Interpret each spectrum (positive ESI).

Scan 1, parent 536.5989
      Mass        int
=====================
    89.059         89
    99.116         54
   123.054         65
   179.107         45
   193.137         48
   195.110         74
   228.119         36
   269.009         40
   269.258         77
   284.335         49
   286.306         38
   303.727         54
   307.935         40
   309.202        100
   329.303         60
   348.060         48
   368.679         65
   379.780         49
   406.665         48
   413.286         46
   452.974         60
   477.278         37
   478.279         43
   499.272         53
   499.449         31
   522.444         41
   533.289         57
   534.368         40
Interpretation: Fragments with one fitting formula: 99.116 C7H15+, 89.059 C4H9O2+. Elutes at 489 s.

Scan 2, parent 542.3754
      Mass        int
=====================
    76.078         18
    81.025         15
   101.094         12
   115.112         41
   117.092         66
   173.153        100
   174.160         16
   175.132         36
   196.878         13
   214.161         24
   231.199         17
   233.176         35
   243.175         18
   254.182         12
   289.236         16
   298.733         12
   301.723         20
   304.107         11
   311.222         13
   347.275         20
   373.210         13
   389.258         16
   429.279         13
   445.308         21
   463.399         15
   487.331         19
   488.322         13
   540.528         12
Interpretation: Fragments with one fitting formula: 174.160 C8H20N3O+. Elutes at 509 s.

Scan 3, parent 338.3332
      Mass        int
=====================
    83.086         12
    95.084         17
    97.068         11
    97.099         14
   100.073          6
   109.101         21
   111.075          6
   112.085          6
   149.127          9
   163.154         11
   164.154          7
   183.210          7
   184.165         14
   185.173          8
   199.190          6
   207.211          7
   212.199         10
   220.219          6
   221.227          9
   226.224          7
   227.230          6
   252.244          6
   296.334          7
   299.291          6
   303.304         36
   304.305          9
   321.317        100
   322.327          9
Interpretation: Fragments with one fitting formula: 83.086 C6H11+. Elutes at 504 s.

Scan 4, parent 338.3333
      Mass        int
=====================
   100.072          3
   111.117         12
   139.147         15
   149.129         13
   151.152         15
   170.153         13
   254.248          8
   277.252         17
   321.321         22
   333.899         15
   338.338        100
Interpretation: Fragments with one fitting formula: 111.117 C8H15+. Elutes at 537 s.

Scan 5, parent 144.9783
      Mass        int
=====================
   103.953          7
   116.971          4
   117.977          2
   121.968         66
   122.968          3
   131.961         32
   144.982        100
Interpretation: Reads as inorganic or metal-containing ion. This scan alone may not settle the call. Estimated probability 0.77. Elutes at 549 s.

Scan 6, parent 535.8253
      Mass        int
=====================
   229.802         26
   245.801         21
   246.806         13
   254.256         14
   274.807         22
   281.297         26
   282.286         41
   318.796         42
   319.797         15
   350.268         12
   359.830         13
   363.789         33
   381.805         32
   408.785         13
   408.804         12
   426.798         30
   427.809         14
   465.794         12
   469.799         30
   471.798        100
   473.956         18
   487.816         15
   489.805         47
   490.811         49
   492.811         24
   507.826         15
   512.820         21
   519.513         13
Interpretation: Precursor loses CO to 507.826. Elutes at 570 s.

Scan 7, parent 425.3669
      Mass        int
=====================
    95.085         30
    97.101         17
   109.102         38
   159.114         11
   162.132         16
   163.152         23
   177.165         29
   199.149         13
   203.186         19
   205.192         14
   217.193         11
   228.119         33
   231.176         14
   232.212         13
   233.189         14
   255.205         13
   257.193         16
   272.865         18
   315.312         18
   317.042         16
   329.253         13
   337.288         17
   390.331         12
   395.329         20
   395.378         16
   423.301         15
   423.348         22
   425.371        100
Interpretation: Precursor loses H2O + NH3 to 390.331. Fragments with one fitting formula: 109.102 C8H13+, 97.101 C7H13+. Elutes at 488 s.

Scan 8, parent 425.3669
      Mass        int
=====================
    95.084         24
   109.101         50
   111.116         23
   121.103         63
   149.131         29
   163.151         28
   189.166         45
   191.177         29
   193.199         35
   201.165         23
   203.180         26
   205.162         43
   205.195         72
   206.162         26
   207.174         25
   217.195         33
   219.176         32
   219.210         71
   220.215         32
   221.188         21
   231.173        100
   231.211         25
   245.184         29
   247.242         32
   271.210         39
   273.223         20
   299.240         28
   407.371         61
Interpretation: Fragments with one fitting formula: 121.103 C9H13+, 111.116 C8H15+. Ranked ion formulas (unconfirmed): C26H49O4+ (score 0.12, explains 58%). Elutes at 486 s.

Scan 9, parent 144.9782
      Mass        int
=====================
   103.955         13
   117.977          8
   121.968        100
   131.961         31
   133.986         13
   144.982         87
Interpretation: Reads as inorganic or metal-containing ion. Estimated probability 0.80. Elutes at 516 s.

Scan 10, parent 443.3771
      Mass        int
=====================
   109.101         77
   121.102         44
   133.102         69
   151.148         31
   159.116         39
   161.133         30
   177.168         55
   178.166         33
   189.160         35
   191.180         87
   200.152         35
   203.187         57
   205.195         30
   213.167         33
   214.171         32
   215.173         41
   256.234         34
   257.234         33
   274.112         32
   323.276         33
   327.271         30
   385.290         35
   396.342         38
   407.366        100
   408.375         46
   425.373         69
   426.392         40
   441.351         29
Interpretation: Fragments with one fitting formula: 121.102 C9H13+. Elutes at 486 s.

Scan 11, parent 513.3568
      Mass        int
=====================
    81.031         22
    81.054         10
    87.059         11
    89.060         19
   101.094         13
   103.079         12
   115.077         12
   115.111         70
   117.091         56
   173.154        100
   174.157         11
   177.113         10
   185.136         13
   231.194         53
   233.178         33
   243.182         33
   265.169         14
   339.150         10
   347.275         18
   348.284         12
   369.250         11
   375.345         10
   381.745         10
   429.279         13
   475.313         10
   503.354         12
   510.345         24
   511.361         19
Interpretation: Fragments with one fitting formula: 89.060 C4H9O2+. Elutes at 499 s.

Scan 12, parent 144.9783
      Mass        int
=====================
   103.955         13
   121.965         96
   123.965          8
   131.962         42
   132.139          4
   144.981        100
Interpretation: Reads as inorganic or metal-containing ion. Estimated probability 0.80. Elutes at 553 s.

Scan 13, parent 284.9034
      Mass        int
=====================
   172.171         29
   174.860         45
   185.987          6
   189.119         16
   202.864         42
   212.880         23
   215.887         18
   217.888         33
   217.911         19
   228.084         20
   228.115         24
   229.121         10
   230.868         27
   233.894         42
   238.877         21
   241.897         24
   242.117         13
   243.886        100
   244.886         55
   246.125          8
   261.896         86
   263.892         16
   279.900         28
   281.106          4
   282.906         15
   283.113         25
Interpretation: Reads as inorganic or metal-containing ion. This scan alone may not settle the call. Estimated probability 0.74. Elutes at 572 s.

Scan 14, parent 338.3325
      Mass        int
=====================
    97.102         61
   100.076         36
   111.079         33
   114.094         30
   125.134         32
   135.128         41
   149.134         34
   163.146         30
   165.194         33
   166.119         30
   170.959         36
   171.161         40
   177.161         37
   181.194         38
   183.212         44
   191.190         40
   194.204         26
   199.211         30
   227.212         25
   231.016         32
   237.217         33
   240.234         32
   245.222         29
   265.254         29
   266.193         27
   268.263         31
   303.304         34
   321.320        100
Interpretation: Fragments with one fitting formula: 125.134 C9H17+, 97.102 C7H13+. Elutes at 506 s.

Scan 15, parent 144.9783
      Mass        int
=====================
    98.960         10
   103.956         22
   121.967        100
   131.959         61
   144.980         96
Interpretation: Reads as inorganic or metal-containing ion. Estimated probability 0.80. Elutes at 554 s.

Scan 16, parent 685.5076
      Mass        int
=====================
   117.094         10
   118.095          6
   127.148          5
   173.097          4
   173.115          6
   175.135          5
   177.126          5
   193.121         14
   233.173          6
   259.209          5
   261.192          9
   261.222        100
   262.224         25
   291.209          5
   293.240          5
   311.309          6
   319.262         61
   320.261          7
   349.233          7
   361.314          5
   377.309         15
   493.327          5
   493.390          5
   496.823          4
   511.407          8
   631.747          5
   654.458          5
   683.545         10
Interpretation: Fragments with one fitting formula: 127.148 C9H19+, 118.095 C4H12N3O+. Elutes at 512 s.

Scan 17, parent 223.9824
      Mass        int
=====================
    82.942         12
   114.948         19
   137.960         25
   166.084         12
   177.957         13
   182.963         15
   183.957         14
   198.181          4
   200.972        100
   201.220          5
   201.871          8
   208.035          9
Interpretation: Reads as inorganic or metal-containing ion. This scan alone may not settle the call. Estimated probability 0.72. Elutes at 482 s.

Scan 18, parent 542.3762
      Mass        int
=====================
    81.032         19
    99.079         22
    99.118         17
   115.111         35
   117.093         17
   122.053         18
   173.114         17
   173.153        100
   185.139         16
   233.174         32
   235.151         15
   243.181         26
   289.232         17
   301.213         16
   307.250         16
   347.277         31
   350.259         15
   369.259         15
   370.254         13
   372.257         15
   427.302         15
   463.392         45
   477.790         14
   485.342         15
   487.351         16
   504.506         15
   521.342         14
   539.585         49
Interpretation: Fragments with one fitting formula: 117.093 C6H13O2+, 99.118 C7H15+. Elutes at 508 s.

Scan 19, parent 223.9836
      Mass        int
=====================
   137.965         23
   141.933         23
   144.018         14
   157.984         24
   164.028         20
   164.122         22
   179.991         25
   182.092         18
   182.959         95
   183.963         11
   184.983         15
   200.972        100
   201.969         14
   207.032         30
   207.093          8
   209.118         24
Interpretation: Reads as inorganic or metal-containing ion. This scan alone may not settle the call. Estimated probability 0.77. Elutes at 517 s.

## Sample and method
Sample origin: Homo sapiens
Acquired on: maXis
Preparation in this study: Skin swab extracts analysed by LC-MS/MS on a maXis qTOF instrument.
This injection: material: skin swab extract
Dataset: skin swabs
Tags: skin swabs, lesions
Accession: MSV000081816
